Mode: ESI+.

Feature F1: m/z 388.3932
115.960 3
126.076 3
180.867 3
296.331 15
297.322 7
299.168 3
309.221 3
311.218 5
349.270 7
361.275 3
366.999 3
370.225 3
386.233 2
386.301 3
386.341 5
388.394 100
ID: Tentatively N-Benzyldimethylstearyl ammonium, CCCCCCCCCCCCCCCCCC[N+](C)(C)Cc1ccccc1 or a related isomer (C27H50N, [M]+). Retention 347 s.

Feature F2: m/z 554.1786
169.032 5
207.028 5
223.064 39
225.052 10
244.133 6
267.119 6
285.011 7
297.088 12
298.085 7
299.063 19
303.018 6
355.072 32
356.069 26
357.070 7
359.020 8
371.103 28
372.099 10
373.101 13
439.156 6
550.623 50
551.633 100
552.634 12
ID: Reads as siloxane background ion. (p = 0.95). Retention 325 s.

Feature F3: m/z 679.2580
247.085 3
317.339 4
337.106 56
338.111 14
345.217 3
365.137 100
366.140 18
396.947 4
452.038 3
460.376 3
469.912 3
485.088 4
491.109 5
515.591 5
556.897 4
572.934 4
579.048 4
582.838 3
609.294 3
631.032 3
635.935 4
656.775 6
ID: Best ion formula, uncertain: C38H40NaO10+. Another ion of the same compound would help confirm this. (p = 0.63). Retention 178 s.
Peak assignments: 491.109: C28H20NaO7+ loss of C10H20O3

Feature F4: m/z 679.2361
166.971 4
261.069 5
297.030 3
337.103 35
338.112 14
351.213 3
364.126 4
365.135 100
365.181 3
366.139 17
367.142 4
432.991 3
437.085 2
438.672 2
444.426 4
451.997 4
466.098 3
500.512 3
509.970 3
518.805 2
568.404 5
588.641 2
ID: Best ion formula, uncertain: C34H40NaO13+. Another ion of the same compound would help confirm this. (p = 0.62). Retention 191 s.

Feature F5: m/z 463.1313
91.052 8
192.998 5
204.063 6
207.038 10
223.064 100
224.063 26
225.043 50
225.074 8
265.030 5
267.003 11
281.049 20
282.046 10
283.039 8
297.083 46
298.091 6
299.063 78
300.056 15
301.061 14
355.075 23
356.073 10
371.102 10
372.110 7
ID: Formula: undetermined. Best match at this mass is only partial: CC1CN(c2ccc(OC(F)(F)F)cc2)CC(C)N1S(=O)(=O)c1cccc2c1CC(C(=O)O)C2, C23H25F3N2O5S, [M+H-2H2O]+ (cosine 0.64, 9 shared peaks). Retention 305 s.

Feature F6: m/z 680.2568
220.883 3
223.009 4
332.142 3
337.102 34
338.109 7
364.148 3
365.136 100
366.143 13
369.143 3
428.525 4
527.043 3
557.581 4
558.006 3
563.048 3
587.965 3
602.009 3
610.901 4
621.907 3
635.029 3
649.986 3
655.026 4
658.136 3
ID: Tentative formulas, best first: C32H42NO15+ 0.11. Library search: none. Retention 256 s.

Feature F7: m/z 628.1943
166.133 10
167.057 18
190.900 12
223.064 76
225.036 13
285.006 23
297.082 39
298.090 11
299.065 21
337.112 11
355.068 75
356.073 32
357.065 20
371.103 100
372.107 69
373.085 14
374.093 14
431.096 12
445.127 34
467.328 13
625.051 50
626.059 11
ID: Reads as siloxane background ion. A better scan would help confirm this. (p = 0.93). Retention 344 s.

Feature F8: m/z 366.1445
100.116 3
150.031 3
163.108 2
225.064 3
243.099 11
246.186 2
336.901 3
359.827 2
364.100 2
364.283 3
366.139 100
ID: Tentative formulas, best first: C20H20N3O4+ 0.17. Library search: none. Retention 336 s.

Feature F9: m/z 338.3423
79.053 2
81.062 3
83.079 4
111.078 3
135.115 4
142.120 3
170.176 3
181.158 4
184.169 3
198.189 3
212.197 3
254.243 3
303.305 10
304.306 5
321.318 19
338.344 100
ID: The ion is C22H44NO+. Retention 355 s.

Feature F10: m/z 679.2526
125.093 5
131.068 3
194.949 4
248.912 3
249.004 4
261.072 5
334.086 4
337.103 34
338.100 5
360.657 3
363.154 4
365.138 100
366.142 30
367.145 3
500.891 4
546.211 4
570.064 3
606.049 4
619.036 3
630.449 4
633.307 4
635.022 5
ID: Tentative formulas, best first: C40H39O10+ 0.34. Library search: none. Retention 236 s.

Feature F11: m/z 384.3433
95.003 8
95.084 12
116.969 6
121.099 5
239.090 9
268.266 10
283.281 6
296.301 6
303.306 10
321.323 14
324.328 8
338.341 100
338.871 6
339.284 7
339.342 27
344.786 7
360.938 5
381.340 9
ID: Tentative formulas, best first: C23H46NO3+ 0.46. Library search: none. Retention 329 s.

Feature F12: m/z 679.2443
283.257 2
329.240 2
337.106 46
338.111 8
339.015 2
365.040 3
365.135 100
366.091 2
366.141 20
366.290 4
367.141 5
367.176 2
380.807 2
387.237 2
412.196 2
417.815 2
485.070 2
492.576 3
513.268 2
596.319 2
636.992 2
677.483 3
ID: Tentative formulas, best first: C29H43O18+ 0.43. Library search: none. Retention 333 s.

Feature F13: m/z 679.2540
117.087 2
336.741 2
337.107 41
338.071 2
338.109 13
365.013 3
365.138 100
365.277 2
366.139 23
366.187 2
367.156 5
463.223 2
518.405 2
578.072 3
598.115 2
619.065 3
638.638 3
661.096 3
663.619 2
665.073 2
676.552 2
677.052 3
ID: Tentative formulas, best first: C33H43O15+ 0.15. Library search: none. Retention 322 s.

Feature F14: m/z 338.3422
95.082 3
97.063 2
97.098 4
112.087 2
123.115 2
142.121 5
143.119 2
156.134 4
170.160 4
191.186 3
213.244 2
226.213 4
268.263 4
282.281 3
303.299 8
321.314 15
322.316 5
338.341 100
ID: Tentatively the lipid FA 22:1 amide (C22H43NO, [M+H]+). (p = 0.60). Retention 354 s.
Peak assignments: 97.063: C6H9O+ | 123.115: C9H15+ | 142.121: C8H16NO+ loss of C14H28 | 226.213: C14H28NO+ loss of C8H16 | 268.263: C17H34NO+ loss of C5H10 | 321.314: C22H41O+ loss of NH3 | 338.341: precursor

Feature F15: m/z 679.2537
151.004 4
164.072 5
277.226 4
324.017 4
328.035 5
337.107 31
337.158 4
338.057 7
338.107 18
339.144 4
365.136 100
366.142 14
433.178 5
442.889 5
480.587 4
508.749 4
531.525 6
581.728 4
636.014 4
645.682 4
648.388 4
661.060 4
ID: Ion C38H40NaO10+, likely [2M+Na]+ of C19H20O5; structure open. Another ion of the same compound would help confirm this. (p = 0.75). Retention 258 s.

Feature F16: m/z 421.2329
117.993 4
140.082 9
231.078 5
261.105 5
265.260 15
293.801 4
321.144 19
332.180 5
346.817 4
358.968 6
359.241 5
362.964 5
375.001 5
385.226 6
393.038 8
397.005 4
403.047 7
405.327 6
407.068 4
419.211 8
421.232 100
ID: The ion is C18H39NaO7P+. A better scan would help confirm this. Retention 274 s.

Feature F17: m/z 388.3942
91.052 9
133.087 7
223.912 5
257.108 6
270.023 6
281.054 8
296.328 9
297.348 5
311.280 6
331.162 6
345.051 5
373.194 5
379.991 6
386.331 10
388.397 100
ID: Best ion formula, uncertain: C27H50N+. Retention 343 s.

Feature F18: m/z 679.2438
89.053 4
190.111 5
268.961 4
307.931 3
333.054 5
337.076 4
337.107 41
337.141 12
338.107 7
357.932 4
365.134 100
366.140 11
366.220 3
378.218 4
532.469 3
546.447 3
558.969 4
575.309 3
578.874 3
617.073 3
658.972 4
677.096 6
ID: Ion C38H40NaO10+, likely [2M+Na]+ of C19H20O5; structure open. Another ion of the same compound would help confirm this. (p = 0.78). Retention 263 s.

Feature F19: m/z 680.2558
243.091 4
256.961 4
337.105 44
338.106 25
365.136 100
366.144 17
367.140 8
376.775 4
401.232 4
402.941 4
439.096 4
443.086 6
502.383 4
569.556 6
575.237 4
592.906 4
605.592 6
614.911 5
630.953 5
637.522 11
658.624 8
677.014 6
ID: Tentative formulas, best first: C32H42NO15+ 0.12. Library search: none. Retention 266 s.

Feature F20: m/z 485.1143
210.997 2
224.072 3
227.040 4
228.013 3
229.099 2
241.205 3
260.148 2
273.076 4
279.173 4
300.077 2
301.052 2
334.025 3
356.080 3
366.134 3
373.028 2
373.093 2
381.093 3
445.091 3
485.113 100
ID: Best ion formula, uncertain: C23H21F3N2NaO3S+. Another ion of the same compound would help confirm this. (p = 0.89). Retention 304 s.
Peak assignments: 334.025: C17H7F2NNaO3+ loss of C6H14FNS | 485.113: precursor

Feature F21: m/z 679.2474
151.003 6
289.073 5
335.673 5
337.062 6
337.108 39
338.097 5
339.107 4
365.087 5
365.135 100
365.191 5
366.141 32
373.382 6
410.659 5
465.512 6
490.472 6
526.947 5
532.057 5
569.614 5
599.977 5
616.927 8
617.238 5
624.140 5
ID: Tentative formulas, best first: C29H43O18+ 0.16. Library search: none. Retention 233 s.

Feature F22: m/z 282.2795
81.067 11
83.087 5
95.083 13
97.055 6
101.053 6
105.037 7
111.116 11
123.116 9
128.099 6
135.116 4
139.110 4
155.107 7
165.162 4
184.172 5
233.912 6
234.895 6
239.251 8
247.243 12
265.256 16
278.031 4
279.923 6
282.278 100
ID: Best ion formula, uncertain: C18H36NO+. Retention 312 s.

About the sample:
Acquired on: maXis
Study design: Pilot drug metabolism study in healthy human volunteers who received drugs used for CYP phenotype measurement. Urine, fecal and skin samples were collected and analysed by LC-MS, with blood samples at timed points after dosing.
Run type: blank
Study: DrugMetabolism
Repository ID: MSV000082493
